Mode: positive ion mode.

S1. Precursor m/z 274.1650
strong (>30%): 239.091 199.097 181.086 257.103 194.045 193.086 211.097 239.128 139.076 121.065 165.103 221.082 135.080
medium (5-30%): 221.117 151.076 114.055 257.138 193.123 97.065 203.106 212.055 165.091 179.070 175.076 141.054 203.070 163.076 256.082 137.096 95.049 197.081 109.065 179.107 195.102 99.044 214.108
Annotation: Ion formula C13H24NO5+; adduct and structure open. RT 3.8 min.
Fragment ions: m/z 95.049 C6H7O+ (loss of C7H17NO4); m/z 97.065 C6H9O+ (loss of C7H15NO4); m/z 99.044 C5H7O2+ (loss of C8H17NO3); m/z 109.065 C7H9O+ (loss of C6H15NO4); m/z 121.065 C8H9O+ (loss of C5H15NO4); m/z 135.080 C9H11O+ (loss of C4H13NO4); m/z 137.096 C9H13O+ (loss of C4H11NO4); m/z 139.076 C8H11O2+ (loss of C5H13NO3); m/z 141.054 C7H9O3+ (loss of C6H15NO2); m/z 163.076 C10H11O2+ (loss of C3H13NO3); m/z 165.091 C10H13O2+ (loss of C3H11NO3); m/z 175.076 C11H11O2+ (loss of C2H13NO3); m/z 179.070 C10H11O3+ (loss of C3H13NO2); m/z 179.107 C11H15O2+ (loss of C2H9NO3); m/z 181.086 C10H13O3+ (loss of C3H11NO2); m/z 193.086 C11H13O3+ (loss of C2H11NO2); m/z 193.123 C12H17O2+ (loss of CH7NO3); m/z 195.102 C11H15O3+ (loss of C2H9NO2); m/z 197.081 C10H13O4+ (loss of C3H11NO); m/z 199.097 C10H15O4+ (loss of C3H9NO); m/z 203.106 C13H15O2+ (loss of H9NO3); m/z 211.097 C11H15O4+ (loss of C2H9NO); m/z 214.108 C10H16NO4+ (loss of C3H8O); m/z 221.117 C13H17O3+ (loss of 2 H2O + NH3); m/z 239.128 C13H19O4+ (loss of H2O + NH3); m/z 257.138 C13H21O5+ (loss of NH3)

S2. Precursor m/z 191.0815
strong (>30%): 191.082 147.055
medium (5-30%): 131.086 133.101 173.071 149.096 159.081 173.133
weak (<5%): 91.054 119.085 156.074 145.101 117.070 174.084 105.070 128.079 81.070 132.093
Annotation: Tentative composition C10H11N2O2+. RT 4.1 min.
Fragment ions: m/z 91.054 C7H7+ (loss of C3H4N2O2); m/z 119.085 C9H11+ (loss of CN2O2); m/z 147.055 C8H7N2O+ (loss of C2H4O); m/z 173.071 C10H9N2O+ (loss of H2O); m/z 191.082 C10H11N2O2+ precursor

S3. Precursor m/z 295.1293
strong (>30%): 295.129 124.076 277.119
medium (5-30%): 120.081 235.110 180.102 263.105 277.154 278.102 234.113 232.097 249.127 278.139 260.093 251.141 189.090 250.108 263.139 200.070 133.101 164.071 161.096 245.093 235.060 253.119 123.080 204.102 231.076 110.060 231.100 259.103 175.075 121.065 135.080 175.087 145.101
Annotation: [M+H]+ of C14H18N2O5; a weak lead is Aspartame, COC(=O)C(Cc1ccccc1)NC(=O)C(N)CC(=O)O or something close to it. RT 3.9 min.
Fragment ions: m/z 110.060 C6H8NO+ (loss of C8H11NO4); m/z 120.081 C8H10N+ (loss of C6H9NO5); m/z 121.065 C8H9O+ (loss of C6H10N2O4); m/z 123.080 C8H11O+ (loss of C6H8N2O4); m/z 124.076 C7H10NO+ (loss of C7H9NO4); m/z 133.101 C10H13+ (loss of C4H6N2O5); m/z 135.080 C9H11O+ (loss of C5H8N2O4); m/z 145.101 C11H13+ (loss of C3H6N2O5); m/z 161.096 C11H13O+ (loss of C3H6N2O4); m/z 164.071 C9H10NO2+ (loss of C5H9NO3); m/z 175.075 C11H11O2+ (loss of C3H8N2O3); m/z 175.087 C10H11N2O+ (loss of C4H8O4); m/z 180.102 C10H14NO2+ (loss of C4H5NO3); m/z 200.070 C12H10NO2+ (loss of C2H9NO3); m/z 204.102 C12H14NO2+ (loss of C2H5NO3); m/z 231.076 C12H11N2O3+ (loss of C2H8O2); m/z 232.097 C13H14NO3+ (loss of CH5NO2); m/z 234.113 C13H16NO3+ (loss of CH3NO2); m/z 235.060 C12H11O5+ (loss of C2H8N2); m/z 245.093 C13H13N2O3+ (loss of CH6O2); m/z 250.108 C13H16NO4+ (loss of CH3NO); m/z 253.119 C12H17N2O4+ (loss of C2H2O); m/z 260.093 C14H14NO4+ (loss of H2O + NH3); m/z 277.119 C14H17N2O4+ (loss of H2O); m/z 278.102 C14H16NO5+ (loss of NH3); m/z 295.129 C14H19N2O5+ precursor
Chance of each structure for C14H18N2O5 [M+H]+: Aspartame, COC(=O)C(Cc1ccccc1)NC(=O)C(N)CC(=O)O (61%); NC(=O)CCC(NC(Cc1ccccc1)C(=O)O)C(=O)O (30%); other (9%)

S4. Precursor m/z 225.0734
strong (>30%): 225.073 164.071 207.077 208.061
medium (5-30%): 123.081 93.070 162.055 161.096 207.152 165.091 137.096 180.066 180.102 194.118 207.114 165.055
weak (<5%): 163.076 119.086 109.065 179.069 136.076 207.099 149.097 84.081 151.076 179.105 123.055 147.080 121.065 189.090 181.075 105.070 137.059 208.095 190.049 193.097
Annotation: Ion formula C9H14NaO5+; adduct and structure open. This ion alone may not settle the call. Some main peaks are unassigned, so the spectrum may be mixed. RT 3.8 min.

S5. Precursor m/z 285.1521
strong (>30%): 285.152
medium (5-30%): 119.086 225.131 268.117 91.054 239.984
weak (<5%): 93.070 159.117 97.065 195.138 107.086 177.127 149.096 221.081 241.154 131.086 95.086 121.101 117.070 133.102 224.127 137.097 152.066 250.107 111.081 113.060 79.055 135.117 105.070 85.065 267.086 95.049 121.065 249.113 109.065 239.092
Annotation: Tentative composition C15H25O3S+. RT 3.9 min.
Fragment ions: m/z 79.055 C6H7+; m/z 85.065 C5H9O+; m/z 91.054 C7H7+ (loss of C8H18O3S); m/z 93.070 C7H9+ (loss of C8H16O3S); m/z 95.049 C6H7O+ (loss of C9H18O2S); m/z 95.086 C7H11+ (loss of C8H14O3S); m/z 97.065 C6H9O+ (loss of C9H16O2S); m/z 105.070 C8H9+ (loss of C7H16O3S); m/z 107.086 C8H11+ (loss of C7H14O3S); m/z 109.065 C7H9O+ (loss of C8H16O2S); m/z 111.081 C7H11O+ (loss of C8H14O2S); m/z 113.060 C6H9O2+ (loss of C9H16OS); m/z 117.070 C9H9+ (loss of C6H16O3S); m/z 119.086 C9H11+ (loss of C6H14O3S); m/z 121.065 C8H9O+ (loss of C7H16O2S); m/z 131.086 C10H11+ (loss of C5H14O3S); m/z 133.102 C10H13+ (loss of C5H12O3S); m/z 135.117 C10H15+ (loss of C5H10O3S); m/z 137.097 C9H13O+ (loss of C6H12O2S); m/z 149.096 C10H13O+ (loss of C5H12O2S); m/z 152.066 C9H12S+•; m/z 159.117 C12H15+ (loss of C3H10O3S); m/z 177.127 C12H17O+ (loss of C3H8O2S); m/z 195.138 C12H19O2+ (loss of C3H6OS); m/z 225.131 C13H21OS+ (loss of C2H4O2); m/z 285.152 C15H25O3S+ precursor

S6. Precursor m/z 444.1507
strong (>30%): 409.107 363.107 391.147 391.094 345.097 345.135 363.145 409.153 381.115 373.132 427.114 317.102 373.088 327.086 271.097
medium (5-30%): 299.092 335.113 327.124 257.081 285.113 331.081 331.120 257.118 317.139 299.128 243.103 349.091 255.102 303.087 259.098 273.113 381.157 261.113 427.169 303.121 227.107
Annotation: Ion formula C19H26NO11+; adduct and structure open. RT 3.9 min.
Fragment ions: m/z 227.107 C15H15O2+; m/z 255.102 C16H15O3+ (loss of C3H11NO8); m/z 257.118 C16H17O3+ (loss of C3H9NO8); m/z 259.098 C15H15O4+ (loss of C4H11NO7); m/z 261.113 C15H17O4+ (loss of C4H9NO7); m/z 271.097 C16H15O4+ (loss of C3H11NO7); m/z 273.113 C16H17O4+ (loss of C3H9NO7); m/z 285.113 C17H17O4+ (loss of C2H9NO7); m/z 299.092 C17H15O5+ (loss of C2H11NO6); m/z 299.128 C18H19O4+ (loss of CH7NO7); m/z 303.087 C16H15O6+ (loss of C3H11NO5); m/z 317.102 C17H17O6+ (loss of C2H9NO5); m/z 317.139 C18H21O5+ (loss of CH5NO6); m/z 327.086 C18H15O6+ (loss of CH11NO5); m/z 331.081 C17H15O7+ (loss of C2H11NO4); m/z 335.113 C17H19O7+ (loss of C2H7NO4); m/z 345.097 C18H17O7+ (loss of CH9NO4); m/z 349.091 C17H17O8+ (loss of C2H9NO3); m/z 363.107 C18H19O8+ (loss of CH7NO3); m/z 391.147 C16H25NO10+•

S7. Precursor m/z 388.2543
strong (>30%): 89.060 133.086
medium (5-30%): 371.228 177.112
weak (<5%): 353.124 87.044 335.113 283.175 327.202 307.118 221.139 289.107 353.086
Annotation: Likely Octaethylene glycol, OCCOCCOCCOCCOCCOCCOCCOCCO (C16H34O9, [M+NH4]+). Class: Organooxygen compounds. RT 4.0 min.
Fragment ions: m/z 87.044 C4H7O2+; m/z 89.060 C4H9O2+ (*CCOCCO); m/z 133.086 C6H13O3+ (*CCOCCOCCO); m/z 177.112 C8H17O4+ (*CCOCCOCCOCCO); m/z 371.228 C16H35O9+ (loss of NH3)
Chance of each structure for C16H34O9 [M+NH4]+: Octaethylene glycol, OCCOCCOCCOCCOCCOCCOCCOCCO (90%); other (10%)

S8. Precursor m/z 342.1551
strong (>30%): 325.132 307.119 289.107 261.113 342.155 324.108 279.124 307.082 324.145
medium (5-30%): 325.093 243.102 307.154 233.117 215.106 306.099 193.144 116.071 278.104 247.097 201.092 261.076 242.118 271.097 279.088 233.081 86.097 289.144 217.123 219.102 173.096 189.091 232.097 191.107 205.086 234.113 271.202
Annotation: Ion formula C16H24NO7+; adduct and structure open. RT 3.9 min.
Fragment ions: m/z 173.096 C12H13O+ (loss of C4H11NO6); m/z 189.091 C12H13O2+ (loss of C4H11NO5); m/z 191.107 C12H15O2+ (loss of C4H9NO5); m/z 201.092 C13H13O2+ (loss of C3H11NO5); m/z 205.086 C12H13O3+ (loss of C4H11NO4); m/z 215.106 C14H15O2+ (loss of C2H9NO5); m/z 217.123 C14H17O2+ (loss of C2H7NO5); m/z 219.102 C13H15O3+ (loss of C3H9NO4); m/z 232.097 C13H14NO3+ (loss of C3H10O4); m/z 233.081 C13H13O4+ (loss of C3H11NO3); m/z 233.117 C14H17O3+ (loss of C2H7NO4); m/z 234.113 C13H16NO3+ (loss of C3H8O4); m/z 242.118 C15H16NO2+ (loss of CH8O5); m/z 243.102 C15H15O3+ (loss of CH9NO4); m/z 247.097 C14H15O4+ (loss of C2H9NO3); m/z 261.076 C14H13O5+ (loss of C2H11NO2); m/z 261.113 C15H17O4+ (loss of CH7NO3); m/z 271.097 C16H15O4+ (loss of H9NO3); m/z 289.107 C16H17O5+ (loss of 2 H2O + NH3); m/z 307.119 C16H19O6+ (loss of H2O + NH3); m/z 324.145 C16H22NO6+ (loss of H2O); m/z 342.155 C16H24NO7+ precursor

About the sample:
Instrument: Q Exactive
Preparation in this study: Dissolved organic matter, solid-phase extracted (PPL); LC-MS/MS on Q Exactive, positive mode.
Material: dissolved organic matter
Method: Q Exactive, positive mode, MS2
Dataset: DOM Interlab-LCMS Lab1
